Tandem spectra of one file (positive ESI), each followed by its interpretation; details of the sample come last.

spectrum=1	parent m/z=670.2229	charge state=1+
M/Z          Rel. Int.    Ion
70.066       790          C4H8N+
72.921       55
83.049       145          C5H7O+
104.948      56
153.139      88           C9H17N2+
181.134      358          C10H17N2O+
209.128      246          C11H17N2O2+
211.143      169          C11H19N2O2+
219.767      61
219.788      135
248.095      270          C16H12N2O+•
271.970      106          C11H5BrN4+•
273.985      138          C11H7BrN4+•
289.032      94
291.170      555          C16H23N2O3+
299.017      605
300.025      312
301.981      107          C14H9BrNO2+
303.328      67
315.013      71           C15H12BrN2O+
317.027      361
327.013      859          C16H12BrN2O+
344.040      151          C16H15BrN3O+
362.051      140          C16H17BrN3O2+
399.033      157
422.047      68           C16H17BrN5O4+
424.065      1000         C21H19BrN3O2+
442.074      146          C18H23BrN2O6+•
Interpretation: [M+H]+ of C32H40BrN5O6; a weak lead is CC(C)CC1C(=O)N2CCCC2C2(O)OC(NC(=O)C3(O)C=C4c5cccc6[nH]c(Br)c(c56)CC4N(C)C3)(C(C)C)C(=O)N12 or something close to it. Retention time: 7.7 min.
Possible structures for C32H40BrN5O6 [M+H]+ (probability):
  CC(C)CC1C(=O)N2CCCC2C2(O)OC(NC(=O)C3(O)C=C4c5cccc6[nH]c(Br)c(c56)CC4N(C)C3)(C(C)C)C(=O)N12 0.26
  CCC(C)C1C(=O)N2CCCC2C2(O)OC(NC(=O)C3(O)C=C4c5cccc6[nH]c(Br)c(c56)CC4N(C)C3)(C(C)C)C(=O)N12 (in silico) 0.06
  something else 0.68

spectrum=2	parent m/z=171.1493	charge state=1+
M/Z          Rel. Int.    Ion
55.055       103          C4H7+ loss of C5H12N2O
72.045       896          C3H6NO+ loss of C6H13N
83.086       261          C6H11+ loss of C3H8N2O
89.071       1000         C3H9N2O+ loss of C6H10
89.940       121
97.008       47
100.112      61           C6H14N+ loss of C3H5NO
107.951      68
125.961      77
126.955      48
130.966      162
142.147      88
144.966      45
148.977      434
171.149      839          precursor
Interpretation: C9H19N2O+; most likely C9H18N2O as [M+H]+. No structure assigned. Retention time: 7.4 min.
Possible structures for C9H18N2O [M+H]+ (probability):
  3-Cyclohexyl-1,1-dimethylurea, CN(C)C(=O)NC1CCCCC1 0.49
  something else 0.51

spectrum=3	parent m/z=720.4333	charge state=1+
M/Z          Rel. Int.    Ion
86.097       104          C5H12N+
100.076      1000         C5H10NO+
120.081      80           C8H10N+
154.123      43           C9H16NO+
261.160      407          C15H21N2O2+
289.154      293          C16H21N2O3+
402.238      158          C22H32N3O4+
Interpretation: [M+H]+ of C40H57N5O7; probably Carfilzomib, CC(C)CC(NC(=O)C(CCc1ccccc1)NC(=O)CN1CCOCC1)C(=O)NC(Cc1ccccc1)C(=O)NC(CC(C)C)C(=O)C1(C)CO1 or a near isomer. Retention time: 7.7 min.
Possible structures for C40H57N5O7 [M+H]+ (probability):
  Carfilzomib, CC(C)CC(NC(=O)C(CCc1ccccc1)NC(=O)CN1CCOCC1)C(=O)NC(Cc1ccccc1)C(=O)NC(CC(C)C)C(=O)C1(C)CO1 0.80
  something else 0.20

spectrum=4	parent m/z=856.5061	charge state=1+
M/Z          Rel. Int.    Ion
83.050       271          C5H7O+
88.076       89           C4H10NO+
95.086       112          C7H11+
98.085       41
98.097       45           C6H12N+
99.080       71           C6H11O+
99.092       136
109.065      1000         C7H9O+
116.071      46           C5H10NO2+
174.113      398          C8H16NO3+
257.173      57
303.315      69
303.349      41
Interpretation: [M+H]+ of C44H73NO15; a weak lead is CCCC(=O)OC1CC(=O)OC(C)CC=CC=CC(O)C(C)CC(CC=O)C(OC2OC(C)C(OC3CC(C)(O)C(OC(=O)CC(C)C)C(C)O3)C(N(C)C)C2O)C1OC or something close to it. Retention time: 7.5 min.

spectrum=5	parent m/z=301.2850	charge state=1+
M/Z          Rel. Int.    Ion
53.059       40
57.071       104          C4H9+
74.097       1000         C4H12N+
117.875      47
218.912      122
218.937      98
270.815      46
Interpretation: Tentative composition C17H37N2O2+. This scan alone may not settle the call. Retention time: 7.6 min.

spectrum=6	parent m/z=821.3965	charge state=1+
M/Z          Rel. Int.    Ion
58.066       152          C3H8N+
70.066       436          C4H8N+
85.077       90           C4H9N2+
97.076       710          C5H9N2+
98.084       1000
99.092       560          C5H11N2+
100.076      84           C5H10NO+
100.100      42
101.108      459          C5H13N2+
114.103      59           C5H12N3+
123.081      68           C8H11O+
151.076      54           C9H11O2+
297.051      62           C15H9N2O5+
299.067      52           C15H11N2O5+
316.085      55
380.124      101          C20H18N3O5+
397.151      175
Interpretation: Tentatively COC1C=COC2(C)Oc3c(C)c(O)c4c(c3C2=O)C(=O)C(C=NN2CCN(C)CC2)=C(NC(=O)C(C)=CC=CC(C)C(O)C(C)C(O)C(C)C(OC(C)=O)C1C)C4=O (C43H56N4O12, [M+H]+). Retention time: 7.6 min.
Possible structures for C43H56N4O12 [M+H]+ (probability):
  COC1C=COC2(C)Oc3c(C)c(O)c4c(c3C2=O)C(=O)C(C=NN2CCN(C)CC2)=C(NC(=O)C(C)=CC=CC(C)C(O)C(C)C(O)C(C)C(OC(C)=O)C1C)C4=O 0.65
  something else 0.35

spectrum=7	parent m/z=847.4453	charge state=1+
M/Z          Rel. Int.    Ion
78.079       25
85.029       28           C4H5O2+
99.044       32           C5H7O2+
127.036      28           C4H8NaO3+
146.852      25
153.052      27           C6H10NaO3+
165.053      78           C7H10NaO3+
167.068      34           C7H12NaO3+
169.048      64           C6H10NaO4+
183.063      65           C7H12NaO4+
188.114      22
201.073      125          C7H14NaO5+
203.105      34           C11H16NaO2+
271.115      65           C11H20NaO6+
303.309      44
306.903      25
319.337      22           C23H43+
324.119      52           C14H21NaO7+•
325.125      309          C14H22NaO7+
327.155      39
353.668      22
377.247      36
395.258      36           C26H35O3+
421.235      25           C25H34NaO4+
439.244      32
505.240      195
599.318      171
601.336      54
617.327      178
625.376      25           C37H53O8+
671.202      22
687.368      31
785.756      27
847.444      1000         precursor
Interpretation: [M+Na]+ of C43H68O15; a weak lead is CCC1C=C(C)C(O)CC=CC=C(COC2OC(C)C(O)C(O)C2OC)C(=O)OC(C(C)O)CC=C(C)C=C(C)C1OC1OC(C)(C)C(OC(=O)C(C)C)C(O)C1O or something close to it. Retention time: 7.5 min.
Possible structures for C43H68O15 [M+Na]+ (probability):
  CCC1C=C(C)C(O)CC=CC=C(COC2OC(C)C(O)C(O)C2OC)C(=O)OC(C(C)O)CC=C(C)C=C(C)C1OC1OC(C)(C)C(OC(=O)C(C)C)C(O)C1O 0.54
  something else 0.46

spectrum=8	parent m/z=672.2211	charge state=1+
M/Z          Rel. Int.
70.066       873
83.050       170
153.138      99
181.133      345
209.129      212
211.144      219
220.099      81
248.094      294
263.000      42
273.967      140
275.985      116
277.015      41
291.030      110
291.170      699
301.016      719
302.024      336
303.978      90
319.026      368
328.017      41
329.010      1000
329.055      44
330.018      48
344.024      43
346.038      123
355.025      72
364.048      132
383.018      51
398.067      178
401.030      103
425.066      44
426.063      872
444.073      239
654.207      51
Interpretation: Tentative composition C32H41BrN5O6+. The selected precursor is its M+2 isotope peak. Retention time: 7.7 min.

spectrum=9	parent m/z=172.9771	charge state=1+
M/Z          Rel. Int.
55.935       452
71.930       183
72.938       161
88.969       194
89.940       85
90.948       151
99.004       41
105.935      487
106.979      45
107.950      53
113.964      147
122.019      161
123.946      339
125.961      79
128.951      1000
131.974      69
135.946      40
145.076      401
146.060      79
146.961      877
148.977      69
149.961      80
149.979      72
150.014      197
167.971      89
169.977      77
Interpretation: Likely inorganic or metal-containing ion. Retention time: 7.5 min.

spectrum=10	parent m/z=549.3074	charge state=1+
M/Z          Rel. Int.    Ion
86.097       79           C5H12N+
100.076      1000         C5H10NO+
218.012      53
261.160      471          C15H21N2O2+
289.155      386          C16H21N2O3+
402.239      105          C22H32N3O4+ loss of C9H9NO
Interpretation: Tentative composition C31H41N4O5+. Retention time: 7.7 min.
Possible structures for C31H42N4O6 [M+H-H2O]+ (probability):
  CC(C)CC(NC(=O)C(CCc1ccccc1)NC(=O)CN1CCOCC1)C(=O)NC(Cc1ccccc1)C(=O)O 0.21
  something else 0.79

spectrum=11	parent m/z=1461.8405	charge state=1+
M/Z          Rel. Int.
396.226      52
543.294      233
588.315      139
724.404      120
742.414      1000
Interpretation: Tentative composition C80H114N10NaO14+. Some main peaks are unassigned, so the spectrum may be mixed. Retention time: 7.6 min.

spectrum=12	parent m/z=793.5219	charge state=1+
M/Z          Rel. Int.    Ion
86.097       95           C5H12N+
100.076      1000         C5H10NO+
114.055      63           C5H8NO2+
120.081      66           C8H10N+
124.040      49           C6H6NO2+
154.123      62           C9H16NO+
252.133      49
261.160      519          C15H21N2O2+
289.154      331          C16H21N2O3+
316.087      64
399.126      47
402.240      300          C22H32N3O4+
780.758      49
Interpretation: Tentative composition C44H69N6O7+. Retention time: 7.6 min.

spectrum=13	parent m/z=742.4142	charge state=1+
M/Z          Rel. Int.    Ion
100.076      70           C5H10NO+
283.141      30
311.136      36
328.163      60
329.147      22           C16H22N2NaO4+
396.226      101
423.236      33
441.248      18           C22H34N4NaO4+
442.230      24           C19H32N5O7+
543.294      357          C30H40N4NaO4+ loss of C10H17NO3
571.289      47           C31H40N4NaO5+ loss of C9H17NO2
588.315      212          C31H43N5NaO5+ loss of C9H14O2
589.299      20           C31H42N4NaO6+ loss of C9H15NO
712.404      24           C39H55N5NaO6+ loss of CH2O
714.419      22
724.404      163          C40H55N5NaO6+ loss of H2O
742.414      1000         precursor
Interpretation: [M+Na]+ of C40H57N5O7; probably Carfilzomib, CC(C)CC(NC(=O)C(CCc1ccccc1)NC(=O)CN1CCOCC1)C(=O)NC(Cc1ccccc1)C(=O)NC(CC(C)C)C(=O)C1(C)CO1 or a near isomer. Retention time: 7.6 min.
Possible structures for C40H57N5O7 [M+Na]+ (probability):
  Carfilzomib, CC(C)CC(NC(=O)C(CCc1ccccc1)NC(=O)CN1CCOCC1)C(=O)NC(Cc1ccccc1)C(=O)NC(CC(C)C)C(=O)C1(C)CO1 0.75
  something else 0.25

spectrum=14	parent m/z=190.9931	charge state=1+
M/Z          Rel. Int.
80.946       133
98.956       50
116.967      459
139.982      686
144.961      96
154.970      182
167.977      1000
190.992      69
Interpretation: Likely inorganic or metal-containing ion. Retention time: 7.5 min.

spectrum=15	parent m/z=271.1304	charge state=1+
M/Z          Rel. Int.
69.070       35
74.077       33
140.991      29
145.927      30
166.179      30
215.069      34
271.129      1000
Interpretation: Ion formula C15H20NaO3+; adduct and structure open. Another ion of the same compound would help confirm this. Retention time: 7.5 min.

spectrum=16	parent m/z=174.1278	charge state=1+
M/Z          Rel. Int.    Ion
55.935       28
57.070       17           C4H9+ loss of C8H7N
105.935      14
106.065      17           C7H8N+ loss of C5H8
118.065      52           C8H8N+ loss of C4H8
123.946      22
129.954      28
130.966      21
132.081      212          C9H10N+ loss of C3H6
144.082      25           C10H10N+ loss of C2H6
145.089      46           C10H11N+•
146.079      31
146.097      20           C10H12N+ loss of C2H4
146.962      21
147.964      23
148.977      29
158.096      25           C11H12N+ loss of CH4
159.104      84           C11H13N+•
174.128      1000         precursor
Interpretation: Likely 2,2,4-Trimethyl-1,2-dihydroquinoline, CC1=CC(C)(C)Nc2ccccc21 (C12H15N, [M+H]+). Retention time: 7.5 min.
Possible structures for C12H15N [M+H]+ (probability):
  2,2,4-Trimethyl-1,2-dihydroquinoline, CC1=CC(C)(C)Nc2ccccc21 0.89
  something else 0.11

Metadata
Mass spectrometer: Q Exactive HF
Preparation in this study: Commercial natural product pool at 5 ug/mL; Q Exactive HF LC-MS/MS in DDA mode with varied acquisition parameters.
Sample: material: commercial natural products pool; dose: 5 ug/mL; method: DDA, Top 10
Data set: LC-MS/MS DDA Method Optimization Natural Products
